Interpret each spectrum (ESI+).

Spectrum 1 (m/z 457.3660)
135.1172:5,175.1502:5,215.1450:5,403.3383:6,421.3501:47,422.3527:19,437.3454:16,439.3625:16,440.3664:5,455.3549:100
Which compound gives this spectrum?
Tentative formulas, best first: C30H49O3+, score 0.59. If C30H49O3+: main product ions: 439.3625 C30H47O2+, 421.3501 C30H45O+, 403.3383 C30H43+, 215.1450 C15H19O+, 175.1502 C13H19+, 135.1172 C10H15+. It comes off at 485 s.

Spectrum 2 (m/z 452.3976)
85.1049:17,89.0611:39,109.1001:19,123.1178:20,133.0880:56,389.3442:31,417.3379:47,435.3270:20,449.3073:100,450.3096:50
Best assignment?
Tentative composition C24H54NO6+. This scan alone may not settle the call. Much of the strong signal is not assigned to this ion. It comes off at 489 s.

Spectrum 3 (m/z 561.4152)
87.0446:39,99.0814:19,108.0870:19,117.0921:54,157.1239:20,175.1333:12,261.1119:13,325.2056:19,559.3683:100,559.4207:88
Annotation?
Low-mass fragments fit 87.0446 C4H7O2+. It comes off at 491 s.

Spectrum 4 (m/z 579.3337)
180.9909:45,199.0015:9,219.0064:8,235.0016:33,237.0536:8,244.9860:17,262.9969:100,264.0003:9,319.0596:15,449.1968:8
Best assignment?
Tentative composition C28H52O10P+. This scan alone may not settle the call. It comes off at 493 s.

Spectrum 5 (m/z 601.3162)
179.0691:14,259.0357:16,315.0992:40,316.1024:6,471.1787:10 = C20H33NaO9P+,499.2467:12,501.2622:5,527.2421:17 = C24H41NaO9P+ (loss of C4H10O),545.2534:17 = C24H43NaO10P+ (loss of C4H8),601.3159:100 = C28H51NaO10P+ precursor
Best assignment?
Likely formula C28H51O10P ([M+Na]+, ion C28H51NaO10P+). This scan alone may not settle the call. Estimated probability 0.78. It comes off at 494 s.

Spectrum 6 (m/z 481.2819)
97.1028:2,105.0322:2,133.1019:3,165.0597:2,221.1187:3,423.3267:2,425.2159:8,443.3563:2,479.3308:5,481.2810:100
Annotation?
Tentative composition C32H37N2O2+. This scan alone may not settle the call. It comes off at 495 s.

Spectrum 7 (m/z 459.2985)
109.0300:5 = C6H5O2+,127.0402:38 = C6H7O3+,153.0195:23 = C7H5O4+,171.0300:19 = C7H7O5+,181.0144:4 = C8H5O5+,199.0252:100 = C8H7O6+,200.0283:8,217.0358:13 = C8H9O7+,457.2940:5,457.3553:35
What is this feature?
Likely formula C24H42O8 ([M+H]+, ion C24H43O8+). This scan alone may not settle the call. Estimated probability 0.89. It comes off at 495 s.
Chance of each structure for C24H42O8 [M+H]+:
tetrabutyl butane-1,2,3,4-tetracarboxylate, CCCCOC(=O)CC(C(=O)OCCCC)C(CC(=O)OCCCC)C(=O)OCCCC (30%)
tetrakis(2-methylpropyl) butane-1,2,3,4-tetracarboxylate, CC(C)COC(=O)CC(C(=O)OCC(C)C)C(CC(=O)OCC(C)C)C(=O)OCC(C)C (10%)
tetrabutan-2-yl butane-1,2,3,4-tetracarboxylate, CCC(C)OC(=O)CC(C(=O)OC(C)CC)C(CC(=O)OC(C)CC)C(=O)OC(C)CC (4%)
tetratert-butyl butane-1,2,3,4-tetracarboxylate, CC(C)(C)OC(=O)CC(C(=O)OC(C)(C)C)C(CC(=O)OC(C)(C)C)C(=O)OC(C)(C)C (3%)
none of these (53%)

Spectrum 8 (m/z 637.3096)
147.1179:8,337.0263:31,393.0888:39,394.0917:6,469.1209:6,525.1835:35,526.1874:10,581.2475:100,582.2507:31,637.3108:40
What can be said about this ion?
Tentative formulas, best first: C29H49O15+, score 0.29. Losses from the precursor: C4H8 to 581.2475. It comes off at 499 s.

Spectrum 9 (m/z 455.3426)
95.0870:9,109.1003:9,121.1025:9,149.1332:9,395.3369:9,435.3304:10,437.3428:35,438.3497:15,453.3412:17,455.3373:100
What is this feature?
Low-mass fragments fit 121.1025 C9H13+, 95.0870 C7H11+. It comes off at 508 s.

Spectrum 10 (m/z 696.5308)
89.0607:4,133.0863:7 = C6H13O3+,177.1136:3,309.2808:100 = C20H37O2+,310.2846:24
Which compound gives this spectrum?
Tentatively CCCCCCCCC=CCCCCCCCC(=O)OCCOCCOCCOCCOCCOCCOCCOCCOCCO or a related isomer (C36H70O11, [M+NH4]+). Estimated probability 0.56. It comes off at 510 s.
Chance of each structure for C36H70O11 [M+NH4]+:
CCCCCCCCC=CCCCCCCCC(=O)OCCOCCOCCOCCOCCOCCOCCOCCOCCO (56%)
none of these (44%)

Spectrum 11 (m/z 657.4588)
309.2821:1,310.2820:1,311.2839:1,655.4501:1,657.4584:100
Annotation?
Composition C34H66NaO10+; not identified further. This scan alone may not settle the call. It comes off at 511 s.

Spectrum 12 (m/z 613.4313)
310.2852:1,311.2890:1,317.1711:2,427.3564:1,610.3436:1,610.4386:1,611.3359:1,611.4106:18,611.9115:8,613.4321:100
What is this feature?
Composition C32H62NaO9+; not identified further. Another ion of the same compound would help confirm this. It comes off at 513 s.

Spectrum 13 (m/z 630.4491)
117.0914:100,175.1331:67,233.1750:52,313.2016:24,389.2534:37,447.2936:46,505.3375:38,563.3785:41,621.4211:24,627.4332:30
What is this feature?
Not annotated. It comes off at 515 s.

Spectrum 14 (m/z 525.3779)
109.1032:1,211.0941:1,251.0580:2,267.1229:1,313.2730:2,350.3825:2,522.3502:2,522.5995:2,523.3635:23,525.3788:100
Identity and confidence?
Likely formula C28H54O7 ([M+Na]+, ion C28H54NaO7+). It comes off at 517 s.

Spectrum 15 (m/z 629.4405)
97.0669:14,115.0760:100 = C6H11O2+,117.0914:13 = C6H13O2+,267.0171:21,311.1810:16,387.2375:38,445.2801:23,503.3271:13,626.4197:17,627.4442:29
Which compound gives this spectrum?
Tentative composition C36H62NaO7+. This scan alone may not settle the call. Estimated probability 0.68. It comes off at 523 s.

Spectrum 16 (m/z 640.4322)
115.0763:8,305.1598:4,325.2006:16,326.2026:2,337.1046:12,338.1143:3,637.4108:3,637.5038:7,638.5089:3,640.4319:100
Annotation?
Tentative formulas, best first: C35H63NO7P+, score 0.12. It comes off at 524 s.

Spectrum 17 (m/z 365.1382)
81.0705:24 = C6H9+,95.0866:26 = C7H11+,105.0702:20 = C8H9+,131.0861:21 = C10H11+,133.1024:38 = C10H13+,145.1019:83 = C11H13+,147.1181:41 = C11H15+,157.1026:29 = C12H13+,159.1182:70 = C12H15+,365.1376:100 = C22H21O5+ precursor
Best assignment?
Tentative composition C22H21O5+. Estimated probability 0.64. It comes off at 526 s.

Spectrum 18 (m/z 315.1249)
105.0346:35 = C7H5O+,149.0611:100 = C9H9O2+,150.0648:11,312.3291:4,313.3310:7
Annotation?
[M+H]+ of C18H18O5; probably Diethylene glycol dibenzoate, O=C(OCCOCCOC(=O)c1ccccc1)c1ccccc1 or a near isomer. Estimated probability 0.89. It comes off at 532 s.
Chance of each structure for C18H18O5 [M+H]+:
Diethylene glycol dibenzoate, O=C(OCCOCCOC(=O)c1ccccc1)c1ccccc1 (45%)
none of these (55%)

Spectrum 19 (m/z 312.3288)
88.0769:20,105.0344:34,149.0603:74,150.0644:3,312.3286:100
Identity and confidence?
Composition C20H42NO+; not identified further. This scan alone may not settle the call. It comes off at 534 s.

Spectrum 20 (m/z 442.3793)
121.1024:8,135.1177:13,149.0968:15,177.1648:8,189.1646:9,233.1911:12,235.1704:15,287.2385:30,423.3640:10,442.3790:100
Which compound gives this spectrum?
Tentative formulas, best first: C28H48N3O+, score 0.86. If right, neutral C28H47N3O, [M+H]+. If C28H48N3O+: main product ions: 287.2385 C20H31O+, 233.1911 C16H25O+, 189.1646 C14H21+, 177.1648 C13H21+, 149.0968 C10H13O+, 135.1177 C10H15+, 121.1024 C9H13+. It comes off at 536 s.

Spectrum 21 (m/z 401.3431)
81.0713:8 = C6H9+,95.0856:15 = C7H11+,133.1017:10 = C10H13+,145.1010:8 = C11H13+,159.1182:11 = C12H15+,175.1105:19 = C12H15O+,365.3207:9 = C27H41+ (loss of 2 H2O),383.3330:30 = C27H43O+ (loss of H2O),399.3097:21,401.3418:100 = C27H45O2+ precursor
Identity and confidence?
[M+H]+ of C27H44O2; probably 7-Oxocholesterol, CC(C)CCCC(C)C1CCC2C3C(=O)C=C4CC(O)CCC4(C)C3CCC12C or a near isomer. This scan alone may not settle the call. Estimated probability 0.77. It comes off at 537 s.
Chance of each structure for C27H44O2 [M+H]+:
7-Oxocholesterol, CC(C)CCCC(C)C1CCC2C3C(=O)C=C4CC(O)CCC4(C)C3CCC12C (43%)
CC(C)CCCC(C)C1CCC2C3CCC45OC4C(=O)CCC5(C)C3CCC12C (5%)
Colestolone, CC(C)CCCC(C)C1CC(=O)C2=C3CCC4CC(O)CCC4(C)C3CCC21C (5%)
CC(C)CCCC(C)C1CCC2C3C(=O)C=C4CCCC(O)C4(C)C3CCC12C (5%)
none of these (42%)

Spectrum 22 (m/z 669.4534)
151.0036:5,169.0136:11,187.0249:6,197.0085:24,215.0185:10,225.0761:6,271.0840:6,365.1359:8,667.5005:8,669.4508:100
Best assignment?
Tentative composition C35H67NaO8P+. Another ion of the same compound would help confirm this. It comes off at 537 s.

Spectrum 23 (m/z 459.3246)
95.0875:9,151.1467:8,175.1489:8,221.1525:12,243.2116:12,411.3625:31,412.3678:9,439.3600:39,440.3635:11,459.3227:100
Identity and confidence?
Composition C30H44NaO2+; not identified further. Another ion of the same compound would help confirm this. It comes off at 539 s.

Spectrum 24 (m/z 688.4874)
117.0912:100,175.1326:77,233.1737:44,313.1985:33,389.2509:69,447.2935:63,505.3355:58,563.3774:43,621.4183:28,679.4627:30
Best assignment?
Tentative formulas, best first: C37H71NO8P+, score 0.10. It comes off at 540 s.

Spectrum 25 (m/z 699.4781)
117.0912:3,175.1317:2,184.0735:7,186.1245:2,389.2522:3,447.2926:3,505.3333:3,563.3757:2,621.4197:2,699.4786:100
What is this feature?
Tentatively the lipid PC 30:4 (C38H68NO8P, [M+H]+). The selected precursor is its M+1 isotope peak. Estimated probability 0.52. It comes off at 542 s.

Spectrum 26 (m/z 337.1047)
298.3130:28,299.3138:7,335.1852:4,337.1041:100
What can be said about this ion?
Tentative composition C18H18NaO5+. This scan alone may not settle the call. It comes off at 545 s.

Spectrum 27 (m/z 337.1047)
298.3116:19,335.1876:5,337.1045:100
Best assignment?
Tentative composition C18H18NaO5+. This scan alone may not settle the call. It comes off at 546 s.

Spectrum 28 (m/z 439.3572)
121.1023:4 = C9H13+,123.1175:5 = C9H15+,135.1161:4 = C10H15+,149.0956:5 = C10H13O+,149.1328:4 = C11H17+,189.1654:4 = C14H21+,233.1545:4 = C15H21O2+,287.2369:5 = C20H31O+,301.2159:4 = C20H29O2+,439.3576:100 = C30H47O2+ precursor
Best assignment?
Likely formula C30H46O2 ([M+H]+, ion C30H47O2+). This scan alone may not settle the call. Estimated probability 0.88. It comes off at 547 s.
Chance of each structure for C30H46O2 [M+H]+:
CC1(CO)CCC2(C)CCC3(C)C(=CC(=O)C4C5(C)CC=CC(C)(C)C5CCC43C)C2C1 (6%)
CC1CCC2(C)CCC3(C)C(=CC(=O)C4C5(C)CCC(=O)C(C)(C)C5CCC43C)C2C1C (5%)
Olean-12-ene-3,11-dione, CC1(C)CCC2(C)CCC3(C)C(=CC(=O)C4C5(C)CCC(=O)C(C)(C)C5CCC43C)C2C1 (5%)
none of these (84%)

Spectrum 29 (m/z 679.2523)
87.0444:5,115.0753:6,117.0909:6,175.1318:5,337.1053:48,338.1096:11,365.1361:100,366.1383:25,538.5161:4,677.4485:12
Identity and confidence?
Tentative formulas, best first: C40H39O10+, score 0.20. It comes off at 549 s.

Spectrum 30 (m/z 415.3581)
95.0862:11 = C7H11+,107.0849:6 = C8H11+,145.1012:8 = C11H13+,157.1008:7 = C12H13+,159.1161:9 = C12H15+,175.1123:10 = C12H15O+,379.3379:13 = C28H43+ (loss of 2 H2O),397.3446:26 = C28H45O+ (loss of H2O),398.3494:8,415.3573:100 = C28H47O2+ precursor
Best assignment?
Likely formula C28H46O2 ([M+H]+, ion C28H47O2+). This scan alone may not settle the call. Estimated probability 0.78. It comes off at 550 s.
Chance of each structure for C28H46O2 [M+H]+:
CC(C)C(C)CCC(C)C1CCC2C3C(C=O)=C4CC(O)CCC4(C)C3CCC12C (7%)
7-Ketocampesterol, CC(C)C(C)CCC(C)C1CCC2C3C(=O)C=C4CC(O)CCC4(C)C3CCC12C (4%)
CCC(CCCC1CCC2C3C(=O)C=C4CC(O)CCC4(C)C3CCC12C)C(C)C (3%)
CC(CCCC(C)(C)C)C1CCC2C3C(=O)C=C4CC(O)CCC4(C)C3CCC12C (3%)
none of these (83%)

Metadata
Species: Homo sapiens
MS platform: maXis
Study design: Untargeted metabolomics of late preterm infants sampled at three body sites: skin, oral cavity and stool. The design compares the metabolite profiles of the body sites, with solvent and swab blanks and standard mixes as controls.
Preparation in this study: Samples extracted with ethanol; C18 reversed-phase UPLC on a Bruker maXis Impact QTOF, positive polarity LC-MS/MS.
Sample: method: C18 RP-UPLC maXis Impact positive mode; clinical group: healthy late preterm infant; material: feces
